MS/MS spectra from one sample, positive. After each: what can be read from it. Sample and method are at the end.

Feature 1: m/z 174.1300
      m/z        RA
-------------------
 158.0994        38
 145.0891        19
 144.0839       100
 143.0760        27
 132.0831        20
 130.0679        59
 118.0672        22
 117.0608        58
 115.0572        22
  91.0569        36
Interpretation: Precursor loses C3H6 to 132.0831, C4H8 to 118.0672. RT 552 s.

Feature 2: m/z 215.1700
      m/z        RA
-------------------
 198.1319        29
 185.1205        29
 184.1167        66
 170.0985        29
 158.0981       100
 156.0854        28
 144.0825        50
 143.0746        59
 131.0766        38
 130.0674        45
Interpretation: Low-mass fragments fit 158.0981 C11H12N+, 144.0825 C10H10N+. RT 532 s.

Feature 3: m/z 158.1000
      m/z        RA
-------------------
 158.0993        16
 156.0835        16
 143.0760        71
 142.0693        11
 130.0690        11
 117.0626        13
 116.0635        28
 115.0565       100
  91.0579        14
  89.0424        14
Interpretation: Precursor loses C2H4 to 130.0690. RT 529 s.

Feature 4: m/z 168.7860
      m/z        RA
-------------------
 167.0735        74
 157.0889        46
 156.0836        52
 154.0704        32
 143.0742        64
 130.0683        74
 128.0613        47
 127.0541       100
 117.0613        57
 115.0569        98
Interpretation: Unknown. RT 556 s.

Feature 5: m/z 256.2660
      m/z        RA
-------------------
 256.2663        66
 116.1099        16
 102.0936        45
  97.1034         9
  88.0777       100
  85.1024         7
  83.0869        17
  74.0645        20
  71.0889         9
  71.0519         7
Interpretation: Composition C16H34NO+; not identified further. This scan alone may not settle the call. Much of the strong signal is not assigned to this ion. RT 535 s.

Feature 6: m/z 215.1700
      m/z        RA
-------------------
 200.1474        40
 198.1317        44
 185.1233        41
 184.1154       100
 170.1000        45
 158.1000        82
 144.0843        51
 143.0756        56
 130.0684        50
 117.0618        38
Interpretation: Unassigned. RT 528 s.

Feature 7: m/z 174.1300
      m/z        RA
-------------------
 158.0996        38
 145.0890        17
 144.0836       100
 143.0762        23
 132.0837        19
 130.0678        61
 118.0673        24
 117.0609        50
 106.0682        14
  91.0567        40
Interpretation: Precursor loses C3H6 to 132.0837, C4H8 to 118.0673. RT 555 s.

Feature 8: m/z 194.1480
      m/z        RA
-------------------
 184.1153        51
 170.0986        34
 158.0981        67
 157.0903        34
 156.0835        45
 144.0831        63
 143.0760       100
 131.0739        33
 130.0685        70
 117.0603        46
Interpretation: No confident match or formula. RT 535 s.

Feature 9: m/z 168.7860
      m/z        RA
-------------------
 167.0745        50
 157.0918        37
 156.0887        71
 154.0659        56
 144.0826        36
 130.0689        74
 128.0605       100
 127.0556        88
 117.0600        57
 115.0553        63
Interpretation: Unassigned. RT 556 s.

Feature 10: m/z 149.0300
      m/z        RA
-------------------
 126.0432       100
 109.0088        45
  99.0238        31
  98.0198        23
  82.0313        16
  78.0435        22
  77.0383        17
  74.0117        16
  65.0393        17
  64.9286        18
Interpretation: Unassigned. RT 544 s.

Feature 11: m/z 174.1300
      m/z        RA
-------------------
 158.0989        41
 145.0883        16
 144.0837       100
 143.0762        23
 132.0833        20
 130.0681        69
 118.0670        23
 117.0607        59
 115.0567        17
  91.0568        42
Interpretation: Precursor loses C3H6 to 132.0833, C3H9N to 115.0567. RT 555 s.

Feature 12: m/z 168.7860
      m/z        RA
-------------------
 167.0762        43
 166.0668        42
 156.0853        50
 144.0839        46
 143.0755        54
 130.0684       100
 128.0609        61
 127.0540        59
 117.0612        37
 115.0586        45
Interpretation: Not annotated. RT 555 s.

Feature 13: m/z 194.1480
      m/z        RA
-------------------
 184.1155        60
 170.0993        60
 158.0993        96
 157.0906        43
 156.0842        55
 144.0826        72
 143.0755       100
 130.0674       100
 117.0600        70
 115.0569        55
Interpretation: No annotation. RT 556 s.

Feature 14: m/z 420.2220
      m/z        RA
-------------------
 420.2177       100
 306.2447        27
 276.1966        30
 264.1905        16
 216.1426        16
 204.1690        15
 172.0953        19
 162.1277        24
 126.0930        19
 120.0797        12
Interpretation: Unknown. RT 542 s.

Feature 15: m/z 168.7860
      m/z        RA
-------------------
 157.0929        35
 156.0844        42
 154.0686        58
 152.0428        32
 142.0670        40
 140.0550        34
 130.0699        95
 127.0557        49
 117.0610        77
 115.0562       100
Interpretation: No annotation. RT 557 s.

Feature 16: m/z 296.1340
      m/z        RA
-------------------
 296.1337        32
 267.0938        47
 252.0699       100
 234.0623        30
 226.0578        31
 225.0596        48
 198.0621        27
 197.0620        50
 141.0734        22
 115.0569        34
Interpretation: Tentative formulas, best first: C15H22NO3S+ (35% of fragment height). RT 547 s.

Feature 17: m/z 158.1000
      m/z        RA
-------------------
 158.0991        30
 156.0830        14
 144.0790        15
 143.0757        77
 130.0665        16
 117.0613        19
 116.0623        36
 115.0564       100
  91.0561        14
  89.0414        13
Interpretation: Unknown. RT 528 s.

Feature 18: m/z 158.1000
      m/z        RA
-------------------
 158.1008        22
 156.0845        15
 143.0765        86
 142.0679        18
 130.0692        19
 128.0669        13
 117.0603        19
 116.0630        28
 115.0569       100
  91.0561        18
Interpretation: Precursor loses C2H4 to 130.0692. RT 530 s.

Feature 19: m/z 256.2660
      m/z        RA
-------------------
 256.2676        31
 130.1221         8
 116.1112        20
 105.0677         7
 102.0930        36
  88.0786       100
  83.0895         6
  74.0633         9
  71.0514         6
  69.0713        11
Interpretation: Composition C16H34NO+; not identified further. This scan alone may not settle the call. Much of the strong signal is not assigned to this ion. RT 537 s.

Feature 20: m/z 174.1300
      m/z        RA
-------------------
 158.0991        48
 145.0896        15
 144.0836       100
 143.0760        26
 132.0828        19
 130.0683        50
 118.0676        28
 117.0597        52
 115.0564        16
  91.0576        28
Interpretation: Precursor loses C3H6 to 132.0828, C4H8 to 118.0676, C3H9N to 115.0564. RT 551 s.

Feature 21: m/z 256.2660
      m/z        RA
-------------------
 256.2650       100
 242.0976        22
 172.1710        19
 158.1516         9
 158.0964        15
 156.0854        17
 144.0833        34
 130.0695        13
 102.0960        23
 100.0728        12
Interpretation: Composition C16H34NO+; not identified further. This scan alone may not settle the call. Much of the strong signal is not assigned to this ion. RT 533 s.

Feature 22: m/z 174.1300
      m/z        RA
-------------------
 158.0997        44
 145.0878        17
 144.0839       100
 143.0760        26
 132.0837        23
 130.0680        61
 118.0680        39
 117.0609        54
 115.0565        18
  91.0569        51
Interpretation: Precursor loses C3H6 to 132.0837, C4H8 to 118.0680, C3H9N to 115.0565. RT 547 s.

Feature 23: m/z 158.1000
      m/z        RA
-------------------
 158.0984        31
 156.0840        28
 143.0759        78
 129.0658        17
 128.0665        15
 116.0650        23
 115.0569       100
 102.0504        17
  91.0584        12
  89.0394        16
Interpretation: Unknown. RT 531 s.

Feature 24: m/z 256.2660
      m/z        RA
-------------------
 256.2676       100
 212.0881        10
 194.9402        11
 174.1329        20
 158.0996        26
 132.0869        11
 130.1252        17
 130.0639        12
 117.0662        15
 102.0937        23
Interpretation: No confident match or formula. RT 537 s.

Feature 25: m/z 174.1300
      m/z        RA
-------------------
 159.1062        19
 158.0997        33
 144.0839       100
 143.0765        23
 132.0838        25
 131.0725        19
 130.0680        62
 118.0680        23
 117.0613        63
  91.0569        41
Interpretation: Precursor loses C4H8 to 118.0680. RT 539 s.

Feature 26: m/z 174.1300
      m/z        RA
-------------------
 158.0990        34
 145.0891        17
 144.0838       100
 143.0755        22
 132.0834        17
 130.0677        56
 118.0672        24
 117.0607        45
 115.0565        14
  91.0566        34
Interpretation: Precursor loses C3H6 to 132.0834, C4H8 to 118.0672, C3H9N to 115.0565. RT 557 s.

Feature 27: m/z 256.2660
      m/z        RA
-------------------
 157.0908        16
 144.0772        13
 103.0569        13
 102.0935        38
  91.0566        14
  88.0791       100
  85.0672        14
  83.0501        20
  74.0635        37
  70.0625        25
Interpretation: Best ion formula, uncertain: C16H34NO+. Much of the strong signal is not assigned to this ion. RT 533 s.

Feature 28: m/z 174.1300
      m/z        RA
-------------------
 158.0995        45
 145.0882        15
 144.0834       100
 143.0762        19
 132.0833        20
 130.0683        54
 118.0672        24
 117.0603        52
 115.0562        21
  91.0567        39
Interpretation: Precursor loses C3H6 to 132.0833, C4H8 to 118.0672, C3H9N to 115.0562. RT 553 s.

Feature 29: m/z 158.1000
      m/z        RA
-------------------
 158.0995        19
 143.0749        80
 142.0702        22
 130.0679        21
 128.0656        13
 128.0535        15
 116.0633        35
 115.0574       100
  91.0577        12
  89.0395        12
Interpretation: Precursor loses C2H4 to 130.0679. RT 531 s.

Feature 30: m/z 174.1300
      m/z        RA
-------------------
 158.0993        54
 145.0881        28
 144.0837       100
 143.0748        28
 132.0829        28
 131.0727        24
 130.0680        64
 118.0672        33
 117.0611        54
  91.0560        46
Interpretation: Precursor loses C3H6 to 132.0829, C4H8 to 118.0672. RT 538 s.

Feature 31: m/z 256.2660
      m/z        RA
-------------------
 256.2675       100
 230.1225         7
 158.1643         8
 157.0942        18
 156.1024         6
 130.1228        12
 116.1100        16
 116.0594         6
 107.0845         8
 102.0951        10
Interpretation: Unassigned. RT 535 s.

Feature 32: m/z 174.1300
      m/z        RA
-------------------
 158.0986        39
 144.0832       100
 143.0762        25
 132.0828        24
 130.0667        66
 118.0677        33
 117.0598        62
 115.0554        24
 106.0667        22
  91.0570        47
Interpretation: Precursor loses C3H6 to 132.0828, C4H8 to 118.0677, C3H9N to 115.0554, C5H8 to 106.0667. Low-mass fragments fit 130.0667 C9H8N+, 115.0554 C9H7+. Possible markers: 130.0667 (indole methylene). RT 538 s.

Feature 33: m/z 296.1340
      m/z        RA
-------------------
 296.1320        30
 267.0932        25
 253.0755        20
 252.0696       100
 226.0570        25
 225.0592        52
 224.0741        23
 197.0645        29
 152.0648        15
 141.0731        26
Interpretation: Tentative formulas, best first: C15H22NO3S+ (43% of fragment height). RT 541 s.

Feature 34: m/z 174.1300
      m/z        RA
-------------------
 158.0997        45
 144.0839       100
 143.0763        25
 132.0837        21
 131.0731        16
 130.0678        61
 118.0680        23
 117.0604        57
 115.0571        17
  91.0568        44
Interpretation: Precursor loses C3H6 to 132.0837, C4H8 to 118.0680, C3H9N to 115.0571. RT 554 s.

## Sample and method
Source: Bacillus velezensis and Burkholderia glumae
MS platform: Xevo G2 Q-Tof
Preparation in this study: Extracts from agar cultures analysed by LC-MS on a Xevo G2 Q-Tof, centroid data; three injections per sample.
Setting: co-culture zone, pathogen side
Treatment: co-culture with B. glumae
Data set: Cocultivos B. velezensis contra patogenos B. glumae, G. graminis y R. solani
Tags: coculture
